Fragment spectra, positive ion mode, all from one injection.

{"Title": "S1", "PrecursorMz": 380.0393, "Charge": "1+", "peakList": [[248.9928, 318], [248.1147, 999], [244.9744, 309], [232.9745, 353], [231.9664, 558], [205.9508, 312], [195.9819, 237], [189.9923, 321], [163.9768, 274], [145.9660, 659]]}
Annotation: No annotation. RT 0.4 min.

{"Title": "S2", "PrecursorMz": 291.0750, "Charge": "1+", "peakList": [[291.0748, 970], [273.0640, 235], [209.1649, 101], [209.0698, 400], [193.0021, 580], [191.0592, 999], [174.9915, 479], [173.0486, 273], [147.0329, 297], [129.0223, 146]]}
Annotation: Precursor loses H2O to 273.0640, C6H10O5 to 129.0223. RT 0.4 min.

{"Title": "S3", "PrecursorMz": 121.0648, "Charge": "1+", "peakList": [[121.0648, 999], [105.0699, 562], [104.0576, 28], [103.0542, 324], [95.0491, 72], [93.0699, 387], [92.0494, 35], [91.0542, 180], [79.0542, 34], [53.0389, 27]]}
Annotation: Composition C8H9O+; not identified further. Confidence 1.00. RT 0.4 min.
Assigned peaks: 121.0648 C8H9O+ (precursor) | 103.0542 C8H7+ (loss of H2O) | 95.0491 C6H7O+ (loss of C2H2) | 93.0699 C7H9+ (loss of CO) | 91.0542 C7H7+ (loss of CH2O) | 79.0542 C6H7+ (loss of C2H2O) | 53.0389 C4H5+ (loss of C4H4O)

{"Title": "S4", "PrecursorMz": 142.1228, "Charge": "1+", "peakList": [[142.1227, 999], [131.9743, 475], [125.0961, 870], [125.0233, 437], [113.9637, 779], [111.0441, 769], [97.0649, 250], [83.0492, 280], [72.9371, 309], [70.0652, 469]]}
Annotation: Composition C8H16NO+; not identified further. RT 0.5 min.

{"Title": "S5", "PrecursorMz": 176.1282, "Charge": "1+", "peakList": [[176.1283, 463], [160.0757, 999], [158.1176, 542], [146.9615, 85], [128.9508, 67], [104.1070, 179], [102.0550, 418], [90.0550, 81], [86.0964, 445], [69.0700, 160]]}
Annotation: Likely formula C8H17NO3 ([M+H]+, ion C8H18NO3+). Confidence 0.99. RT 0.5 min.
Assigned peaks: 176.1283 C8H18NO3+ (precursor) | 158.1176 C8H16NO2+ (loss of H2O) | 104.1070 C5H14NO+ (loss of C3H4O2) | 102.0550 C4H8NO2+ (loss of C4H10O) | 90.0550 C3H8NO2+ (loss of C5H10O) | 86.0964 C5H12N+ (loss of C3H6O3) | 69.0700 C5H9+

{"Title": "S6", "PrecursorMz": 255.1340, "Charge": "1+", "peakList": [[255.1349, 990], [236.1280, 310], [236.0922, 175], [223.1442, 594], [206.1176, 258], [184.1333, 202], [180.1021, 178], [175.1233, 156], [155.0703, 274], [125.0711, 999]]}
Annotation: Likely formula C12H18N2O4 ([M+H]+, ion C12H19N2O4+). Confidence 0.86. RT 0.6 min.
Assigned peaks: 255.1349 C12H19N2O4+ (precursor) | 184.1333 C10H18NO2+ (loss of C2HNO2) | 180.1021 C10H14NO2+ (loss of C2H5NO2) | 175.1233 C11H15N2+ (loss of CH4O4) | 155.0703 C8H11O3+ | 125.0711 C6H9N2O+
Ranked candidates for C12H18N2O4 [M+H]+: Midodrine, COc1ccc(OC)c(C(O)CNC(=O)CN)c1 (0.07) | CC(C)(C)C(=O)c1no[n+]([O-])c1C(=O)C(C)(C)C (0.04) | something else (0.89)

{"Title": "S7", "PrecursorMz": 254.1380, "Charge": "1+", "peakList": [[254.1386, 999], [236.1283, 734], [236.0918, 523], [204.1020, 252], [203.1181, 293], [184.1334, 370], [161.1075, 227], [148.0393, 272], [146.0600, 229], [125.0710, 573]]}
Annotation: Precursor loses H2O to 236.1283. By mass alone: 161.1075 C10H13N2+. RT 0.6 min.

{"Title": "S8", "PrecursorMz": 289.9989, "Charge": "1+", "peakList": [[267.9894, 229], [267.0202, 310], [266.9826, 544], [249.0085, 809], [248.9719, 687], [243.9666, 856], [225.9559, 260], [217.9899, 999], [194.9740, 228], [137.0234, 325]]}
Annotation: No confident match or formula. RT 0.6 min.

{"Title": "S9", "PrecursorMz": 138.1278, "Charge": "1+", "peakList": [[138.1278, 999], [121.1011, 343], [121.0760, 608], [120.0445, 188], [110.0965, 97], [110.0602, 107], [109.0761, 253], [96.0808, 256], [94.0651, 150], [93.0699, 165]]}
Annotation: Composition C9H16N+; not identified further. RT 0.7 min.

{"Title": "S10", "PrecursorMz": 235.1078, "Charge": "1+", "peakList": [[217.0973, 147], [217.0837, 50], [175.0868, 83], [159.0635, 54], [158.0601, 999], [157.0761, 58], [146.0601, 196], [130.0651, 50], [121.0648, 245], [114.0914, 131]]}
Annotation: [M+H]+ of C12H14N2O3; best candidate, uncertain: Bacilsubteramide A, CC(=O)NCCC1(O)C(=O)Nc2ccccc21. Likely class: Indoles and derivatives. Confidence 0.64. RT 0.7 min.
Assigned peaks: 217.0973 C12H13N2O2+ (loss of H2O) | 175.0868 C10H11N2O+ (loss of C2H4O2) | 158.0601 C10H8NO+ (loss of C2H7NO2) | 157.0761 C10H9N2+ (loss of C2H6O3) | 146.0601 C9H8NO+ (loss of C3H7NO2) | 130.0651 C9H8N+ | 121.0648 C8H9O+ | 114.0914 C6H12NO+
Ranked candidates for C12H14N2O3 [M+H]+: Bacilsubteramide A, CC(=O)NCCC1(O)C(=O)Nc2ccccc21 (0.64) | something else (0.36)

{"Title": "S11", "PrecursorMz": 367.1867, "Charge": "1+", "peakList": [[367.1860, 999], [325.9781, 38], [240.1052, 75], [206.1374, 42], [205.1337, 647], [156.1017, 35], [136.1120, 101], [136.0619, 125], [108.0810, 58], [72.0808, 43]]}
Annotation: Ion formula probably C18H27N2O6+. Confidence 0.58. RT 0.8 min.
Assigned peaks: 367.1860 C18H27N2O6+ (precursor) | 205.1337 C12H17N2O+ | 156.1017 C8H14NO2+ | 136.1120 C9H14N+ | 108.0810 C7H10N+ | 72.0808 C4H10N+
Ranked candidates for C18H26N2O6 [M+H]+: CN(C)CCc1c[nH]c2ccc(OC3OC(CO)C(O)C(O)C3O)cc12 (0.20) | CN(C)CCc1c[nH]c2cccc(OC3(CO)OC(CO)C(O)C3O)c12 (0.03) | something else (0.77)

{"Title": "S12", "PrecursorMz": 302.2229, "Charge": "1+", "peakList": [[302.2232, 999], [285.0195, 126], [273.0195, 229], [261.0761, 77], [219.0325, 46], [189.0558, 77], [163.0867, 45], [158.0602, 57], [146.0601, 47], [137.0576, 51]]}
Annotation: Unknown. RT 0.8 min.

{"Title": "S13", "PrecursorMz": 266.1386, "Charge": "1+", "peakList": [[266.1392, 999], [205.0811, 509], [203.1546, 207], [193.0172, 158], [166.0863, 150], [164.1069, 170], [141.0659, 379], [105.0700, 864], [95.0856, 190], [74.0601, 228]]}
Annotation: Ion formula probably C14H20NO4+. Confidence 0.83. RT 0.9 min.
Assigned peaks: 266.1392 C14H20NO4+ (precursor) | 166.0863 C9H12NO2+ | 164.1069 C10H14NO+ | 105.0700 C8H9+ | 95.0856 C7H11+ | 74.0601 C3H8NO+

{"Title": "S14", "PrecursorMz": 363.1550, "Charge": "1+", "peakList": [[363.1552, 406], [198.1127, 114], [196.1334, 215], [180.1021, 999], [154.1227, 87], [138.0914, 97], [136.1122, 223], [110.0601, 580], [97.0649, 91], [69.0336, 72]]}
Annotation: Tentative formulas, best first: C18H23N2O6+, score 0.78. The first would be C18H22N2O6 as [M+H]+. Under C18H23N2O6+: peaks explained: 198.1127 C10H16NO3+, 196.1334 C11H18NO2+, 180.1021 C10H14NO2+, 154.1227 C9H16NO+, 138.0914 C8H12NO+, 136.1122 C9H14N+, 110.0601 C6H8NO+, 97.0649 C6H9O+, 69.0336 C4H5O+. RT 0.9 min.

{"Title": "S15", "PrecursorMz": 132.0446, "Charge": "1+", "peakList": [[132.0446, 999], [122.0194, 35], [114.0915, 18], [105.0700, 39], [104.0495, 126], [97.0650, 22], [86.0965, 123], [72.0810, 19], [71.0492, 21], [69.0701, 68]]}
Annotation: Composition C8H6NO+; not identified further. Possibly formed in the source. RT 1.0 min.

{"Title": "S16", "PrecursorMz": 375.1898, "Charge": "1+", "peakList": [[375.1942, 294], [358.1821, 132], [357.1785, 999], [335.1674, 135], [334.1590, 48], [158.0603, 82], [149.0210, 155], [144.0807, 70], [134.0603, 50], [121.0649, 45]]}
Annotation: Ion formula probably C18H28N2NaO5+. Another ion of the same compound would help confirm this. Confidence 0.64. RT 1.0 min.
Assigned peaks: 357.1785 C18H26N2NaO4+ (loss of H2O) | 158.0603 C10H8NO+ | 149.0210 C6H6NaO3+ | 144.0807 C10H10N+ | 134.0603 C8H8NO+ | 121.0649 C8H9O+

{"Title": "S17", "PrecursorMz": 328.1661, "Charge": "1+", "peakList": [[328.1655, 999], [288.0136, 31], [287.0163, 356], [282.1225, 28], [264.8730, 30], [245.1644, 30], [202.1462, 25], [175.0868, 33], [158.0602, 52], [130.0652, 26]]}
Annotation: By mass alone: 130.0652 C9H8N+. RT 1.1 min.

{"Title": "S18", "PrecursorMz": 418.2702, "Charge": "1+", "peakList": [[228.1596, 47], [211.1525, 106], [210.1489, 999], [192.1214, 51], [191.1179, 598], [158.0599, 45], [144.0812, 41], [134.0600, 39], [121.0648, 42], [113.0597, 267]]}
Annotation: Tentative formulas, best first: C23H36N3O4+, score 0.56. The first would be C23H35N3O4 as [M+H]+. Under C23H36N3O4+: fragments: 228.1596 C12H22NO3+, 210.1489 C12H20NO2+, 191.1179 C11H15N2O+, 158.0599 C10H8NO+, 144.0812 C10H10N+, 121.0648 C8H9O+, 113.0597 C6H9O2+. RT 1.1 min.

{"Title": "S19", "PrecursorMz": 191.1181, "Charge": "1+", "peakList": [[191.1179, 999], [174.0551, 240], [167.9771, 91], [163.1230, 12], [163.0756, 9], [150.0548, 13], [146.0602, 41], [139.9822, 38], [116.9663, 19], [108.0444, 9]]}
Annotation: Ion formula probably C11H15N2O+. Another ion of the same compound would help confirm this. RT 1.2 min.

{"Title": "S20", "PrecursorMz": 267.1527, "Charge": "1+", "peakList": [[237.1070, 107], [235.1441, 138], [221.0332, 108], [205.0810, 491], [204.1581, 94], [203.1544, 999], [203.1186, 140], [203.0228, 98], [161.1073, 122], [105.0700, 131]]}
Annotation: By mass alone: 161.1073 C10H13N2+, 105.0700 C8H9+. RT 1.3 min.

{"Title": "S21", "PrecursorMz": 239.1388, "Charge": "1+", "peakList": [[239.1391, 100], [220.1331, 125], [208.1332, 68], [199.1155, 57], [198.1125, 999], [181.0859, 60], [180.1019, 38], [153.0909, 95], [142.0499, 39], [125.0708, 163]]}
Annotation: Ion formula probably C12H19N2O3+. Confidence 0.87. RT 1.3 min.
Assigned peaks: 239.1391 C12H19N2O3+ (precursor) | 198.1125 C10H16NO3+ (loss of C2H3N) | 181.0859 C10H13O3+ (loss of C2H6N2) | 153.0909 C9H13O2+ (loss of C3H6N2O) | 125.0708 C6H9N2O+

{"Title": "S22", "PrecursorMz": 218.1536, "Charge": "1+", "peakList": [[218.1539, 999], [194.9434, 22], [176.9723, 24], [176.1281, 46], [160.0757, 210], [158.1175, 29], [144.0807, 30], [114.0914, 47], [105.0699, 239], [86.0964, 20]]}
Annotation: Likely formula C14H19NO ([M+H]+, ion C14H20NO+). Confidence 0.70. RT 1.4 min.
Assigned peaks: 218.1539 C14H20NO+ (precursor) | 160.0757 C10H10NO+ (loss of C4H10) | 144.0807 C10H10N+ (loss of C4H10O) | 114.0914 C6H12NO+ | 105.0699 C8H9+ | 86.0964 C5H12N+
Ranked candidates: 2-methyl-1-[(1S)-1-phenylethyl]piperidin-4-one, CC1CC(=O)CCN1C(C)c1ccccc1 as [M+H]+ (0.09) | 6-(2-phenylethylamino)hexanoic acid, O=C(O)CCCCCNCCc1ccccc1 as [M+H-H2O]+ (0.06) | something else (0.85)

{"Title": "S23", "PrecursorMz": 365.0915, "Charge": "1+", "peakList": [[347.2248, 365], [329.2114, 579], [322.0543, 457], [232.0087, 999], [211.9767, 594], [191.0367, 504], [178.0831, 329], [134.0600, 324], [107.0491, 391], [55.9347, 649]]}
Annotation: Reads as iron adduct ion (FeC16H23NO5+). Confidence 0.57. RT 1.4 min.

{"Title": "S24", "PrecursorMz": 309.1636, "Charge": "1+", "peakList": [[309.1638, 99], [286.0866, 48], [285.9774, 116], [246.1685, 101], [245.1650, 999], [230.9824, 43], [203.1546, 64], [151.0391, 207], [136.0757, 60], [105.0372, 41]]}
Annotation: Ion formula probably C16H25N2O2S+. Confidence 0.51. RT 1.7 min.
Assigned peaks: 309.1638 C16H25N2O2S+ (precursor) | 245.1650 C15H21N2O+ (loss of CH4OS) | 203.1546 C13H19N2+ | 136.0757 C8H10NO+ | 105.0372 C4H9OS+

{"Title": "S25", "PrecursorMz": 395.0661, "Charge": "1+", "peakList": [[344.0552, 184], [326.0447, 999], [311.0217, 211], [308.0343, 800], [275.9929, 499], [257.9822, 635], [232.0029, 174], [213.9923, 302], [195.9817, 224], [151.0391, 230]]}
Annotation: Tentative formulas, best first: C15H15N4O7S+, score 0.48. RT 1.7 min.

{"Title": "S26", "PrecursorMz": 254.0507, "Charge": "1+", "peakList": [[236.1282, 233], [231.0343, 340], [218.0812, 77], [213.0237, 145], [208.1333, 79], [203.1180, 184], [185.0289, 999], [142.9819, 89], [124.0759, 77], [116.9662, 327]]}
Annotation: No confident match or formula. RT 1.8 min.

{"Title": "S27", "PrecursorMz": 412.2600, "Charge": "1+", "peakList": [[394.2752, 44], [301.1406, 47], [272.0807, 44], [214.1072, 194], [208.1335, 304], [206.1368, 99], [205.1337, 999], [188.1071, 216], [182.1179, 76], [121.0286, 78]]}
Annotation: Tentative formulas, best first: C24H34N3O3+, score 0.18. RT 1.9 min.

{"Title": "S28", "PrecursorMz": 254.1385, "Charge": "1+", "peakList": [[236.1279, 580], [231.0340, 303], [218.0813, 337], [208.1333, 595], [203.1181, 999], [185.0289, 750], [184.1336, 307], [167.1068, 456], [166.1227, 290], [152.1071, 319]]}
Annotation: Ion formula probably C13H20NO4+. Confidence 0.83. RT 2.0 min.
Assigned peaks: 236.1279 C13H18NO3+ (loss of H2O) | 208.1333 C12H18NO2+ (loss of CH2O2) | 184.1336 C10H18NO2+ (loss of C3H2O2) | 167.1068 C10H15O2+ (loss of C3H5NO2) | 166.1227 C10H16NO+ (loss of C3H4O3) | 152.1071 C9H14NO+

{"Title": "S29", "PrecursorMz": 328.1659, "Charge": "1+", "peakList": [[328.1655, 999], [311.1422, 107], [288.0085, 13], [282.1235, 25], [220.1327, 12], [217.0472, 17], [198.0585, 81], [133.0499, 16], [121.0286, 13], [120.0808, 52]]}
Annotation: Precursor loses C2H6O to 282.1235. By mass alone: 120.0808 C8H10N+. Often a marker: 120.0808 (phenylalanine immonium); isomers are possible. RT 2.0 min.

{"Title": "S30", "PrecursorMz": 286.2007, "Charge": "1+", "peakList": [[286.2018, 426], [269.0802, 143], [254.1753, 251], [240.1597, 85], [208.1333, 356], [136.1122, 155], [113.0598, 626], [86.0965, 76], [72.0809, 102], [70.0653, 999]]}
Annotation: Ion formula probably C15H28NO4+. Confidence 0.63. RT 2.2 min.
Assigned peaks: 286.2018 C15H28NO4+ (precursor) | 254.1753 C14H24NO3+ (loss of CH4O) | 240.1597 C13H22NO3+ (loss of C2H6O) | 208.1333 C12H18NO2+ (loss of C3H10O2) | 136.1122 C9H14N+ | 113.0598 C6H9O2+ | 86.0965 C5H12N+ | 72.0809 C4H10N+ | 70.0653 C4H8N+

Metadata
Organism or sample type: Alternaria
MS platform: Q Exactive
Sample: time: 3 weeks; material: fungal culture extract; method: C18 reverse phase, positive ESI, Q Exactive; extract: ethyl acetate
Title: Chemical and Genetic Fungal Diversity
